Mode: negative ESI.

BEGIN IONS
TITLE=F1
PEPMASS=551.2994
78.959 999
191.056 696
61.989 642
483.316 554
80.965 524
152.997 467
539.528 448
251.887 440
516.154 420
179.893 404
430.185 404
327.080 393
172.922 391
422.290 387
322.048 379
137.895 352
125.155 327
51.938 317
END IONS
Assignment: Best ion formula, uncertain: C26H48O10P-. Much of the strong signal is not assigned to this ion. Collision energy 27.5.

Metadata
Source given for the study: Schisandra chinensis
Instrument: Q Exactive
Study: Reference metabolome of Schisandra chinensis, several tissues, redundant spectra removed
